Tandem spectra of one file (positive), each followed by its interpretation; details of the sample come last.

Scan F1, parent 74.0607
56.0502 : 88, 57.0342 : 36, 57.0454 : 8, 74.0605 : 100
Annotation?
Ion formula probably C3H8NO+. (p = 0.89). RT = 3042 s.
Peak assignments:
- 74.0605 precursor
- 57.0342 C3H5O+ (loss of NH3)
- 56.0502 C3H6N+ (loss of H2O)
Chance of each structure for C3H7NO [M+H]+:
- 2-aminoprop-2-en-1-ol, C=C(N)CO, p=0.15
- N-Methylacetamide, CNC(C)=O, p=0.11
- Propanamide, CCC(N)=O, p=0.09
- 3-aminoprop-2-en-1-ol, NC=CCO, p=0.08
- Aminoacetone, CC(=O)CN, p=0.07
- none of these, p=0.50

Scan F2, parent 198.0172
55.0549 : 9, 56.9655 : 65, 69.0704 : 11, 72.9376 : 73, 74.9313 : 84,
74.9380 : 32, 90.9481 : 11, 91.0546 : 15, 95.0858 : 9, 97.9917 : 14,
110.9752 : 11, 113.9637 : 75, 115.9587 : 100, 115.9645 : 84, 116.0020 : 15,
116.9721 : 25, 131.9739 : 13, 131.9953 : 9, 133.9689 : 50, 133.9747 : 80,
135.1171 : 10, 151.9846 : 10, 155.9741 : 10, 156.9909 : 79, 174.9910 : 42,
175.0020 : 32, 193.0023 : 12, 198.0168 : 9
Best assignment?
Reads as inorganic or metal-containing ion. (p = 0.80). RT = 3042 s

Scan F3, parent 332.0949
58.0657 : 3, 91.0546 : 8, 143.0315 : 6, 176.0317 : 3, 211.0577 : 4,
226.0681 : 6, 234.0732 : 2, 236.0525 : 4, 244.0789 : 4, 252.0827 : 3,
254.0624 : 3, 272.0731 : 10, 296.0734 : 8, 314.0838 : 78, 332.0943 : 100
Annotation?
Tentatively CC(=O)NC1CC(O)(C(=O)O)OC(C(O)C(O)CO)C1O or a related isomer (C11H19NO9, [M+Na]+). Likely class: Organooxygen compounds. (p = 0.52). RT = 3044 s.
Peak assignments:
- 332.0943 precursor
- 314.0838 C11H17NNaO8+ (loss of H2O)
- 244.0789 C8H15NNaO6+ (loss of C3H4O3)
- 226.0681 C8H13NNaO5+
- 211.0577 C8H12NaO5+
- 143.0315 C4H8NaO4+
- 91.0546 C7H7+
Chance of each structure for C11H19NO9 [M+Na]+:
- N-acetylneuraminate, CC(=O)NC1C(O)CC(O)(C(=O)O)OC1C(O)C(O)CO, p=0.30
- CC(=O)NC1CC(O)(C(=O)O)OC(C(O)C(O)CO)C1O, p=0.03
- none of these, p=0.67

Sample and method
Mass spectrometer: Q Exactive Plus
Sample: method: C8 reverse phase, positive mode ddMS2, Q Exactive Plus; run type: blank
Study: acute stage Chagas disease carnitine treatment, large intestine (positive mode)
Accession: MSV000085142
